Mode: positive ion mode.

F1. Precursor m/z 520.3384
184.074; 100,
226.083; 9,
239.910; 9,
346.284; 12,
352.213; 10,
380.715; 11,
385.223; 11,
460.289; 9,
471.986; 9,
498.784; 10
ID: Tentatively the lipid LPC 18:2 (C26H50NO7P, [M+H]+). A better scan would help confirm this. RT 4.2 min.
Peaks: 226.083: C7H17NO5P+

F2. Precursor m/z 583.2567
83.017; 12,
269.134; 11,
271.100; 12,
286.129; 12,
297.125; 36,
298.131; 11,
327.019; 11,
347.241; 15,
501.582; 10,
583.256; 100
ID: Tentative composition C33H35N4O6+. RT 4.2 min.
Peaks: 269.134: C21H17+ | 286.129: C13H20NO6+ | 583.256: C33H35N4O6+ precursor

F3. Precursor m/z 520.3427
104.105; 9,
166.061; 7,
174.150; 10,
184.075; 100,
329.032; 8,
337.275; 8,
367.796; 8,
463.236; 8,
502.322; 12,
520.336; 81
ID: Tentatively the lipid LPC 18:2 (C26H50NO7P, [M+H]+). RT 4.2 min.
Peaks: 174.150: C9H20NO2+ | 337.275: C21H37O3+ | 520.336: C26H51NO7P+ precursor

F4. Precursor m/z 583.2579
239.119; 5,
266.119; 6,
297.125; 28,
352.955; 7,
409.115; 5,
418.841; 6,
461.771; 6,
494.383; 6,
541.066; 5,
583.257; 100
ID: Tentative composition C33H35N4O6+. A better scan would help confirm this. RT 4.2 min.

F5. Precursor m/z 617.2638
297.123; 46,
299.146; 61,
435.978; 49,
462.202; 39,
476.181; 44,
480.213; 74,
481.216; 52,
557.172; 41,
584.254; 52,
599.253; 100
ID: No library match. Formula: undetermined. Losses from the precursor: H2O to 599.253. RT 4.4 min.

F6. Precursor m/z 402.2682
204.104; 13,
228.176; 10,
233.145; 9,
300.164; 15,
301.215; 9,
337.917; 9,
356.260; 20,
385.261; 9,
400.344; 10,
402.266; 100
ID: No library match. Candidate ion formulas, none certain: C21H40NO4S+, score 0.26. RT 4.6 min.

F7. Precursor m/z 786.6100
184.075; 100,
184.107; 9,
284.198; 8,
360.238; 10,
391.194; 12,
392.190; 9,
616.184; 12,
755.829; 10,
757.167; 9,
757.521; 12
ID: Tentative composition C44H85NO8P+. Class: Glycerophospholipids. A better scan would help confirm this. RT 4.7 min.

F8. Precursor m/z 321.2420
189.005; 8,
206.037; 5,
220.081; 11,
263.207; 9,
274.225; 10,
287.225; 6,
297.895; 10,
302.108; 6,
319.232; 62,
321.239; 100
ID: Tentative composition C20H33O3+. A better scan would help confirm this. RT 4.8 min.

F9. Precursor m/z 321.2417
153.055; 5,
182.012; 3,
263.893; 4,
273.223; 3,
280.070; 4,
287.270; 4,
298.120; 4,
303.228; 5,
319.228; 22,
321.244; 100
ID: Ion formula C20H33O3+; adduct and structure open. A better scan would help confirm this. RT 4.8 min.

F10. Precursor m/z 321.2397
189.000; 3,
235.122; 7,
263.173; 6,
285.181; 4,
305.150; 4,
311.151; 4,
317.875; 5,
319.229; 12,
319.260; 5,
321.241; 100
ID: Tentative composition C20H33O3+. A better scan would help confirm this. RT 4.8 min.

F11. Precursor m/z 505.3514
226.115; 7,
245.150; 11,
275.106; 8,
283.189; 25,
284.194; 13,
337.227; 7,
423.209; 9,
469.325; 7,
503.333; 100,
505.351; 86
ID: Tentative composition C28H50NaO6+. A better scan would help confirm this. RT 4.9 min.

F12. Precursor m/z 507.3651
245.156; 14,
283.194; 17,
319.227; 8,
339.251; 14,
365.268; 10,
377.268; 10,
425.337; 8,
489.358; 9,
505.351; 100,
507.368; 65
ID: Tentative composition C28H52NaO6+. A better scan would help confirm this. RT 4.9 min.

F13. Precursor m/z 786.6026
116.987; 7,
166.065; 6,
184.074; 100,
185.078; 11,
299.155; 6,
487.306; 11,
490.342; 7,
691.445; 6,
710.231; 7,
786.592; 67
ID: Tentative composition C44H85NO8P+. Class: Glycerophospholipids. RT 4.9 min.

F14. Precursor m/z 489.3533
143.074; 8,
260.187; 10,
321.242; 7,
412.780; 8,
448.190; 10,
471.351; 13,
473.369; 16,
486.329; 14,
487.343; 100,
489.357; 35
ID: Tentative composition C30H49O5+. A better scan would help confirm this. RT 4.9 min.

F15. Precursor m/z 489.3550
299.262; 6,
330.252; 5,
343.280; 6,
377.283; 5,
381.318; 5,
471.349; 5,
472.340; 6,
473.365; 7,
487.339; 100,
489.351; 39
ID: Tentative composition C30H49O5+. A better scan would help confirm this. RT 4.9 min.

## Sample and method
Source: Homo sapiens
Mass spectrometer: maXis
Preparation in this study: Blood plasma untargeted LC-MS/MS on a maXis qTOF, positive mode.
Sample: material: blood plasma; method: LC-MS/MS positive mode maXis; time: 300 min after dosing; clinical group: after antibiotics; treatment: probe drugs (omeprazole, dextromethorphan, caffeine, midazolam)
Project: INN - Drug Metabolism Blood
Tags: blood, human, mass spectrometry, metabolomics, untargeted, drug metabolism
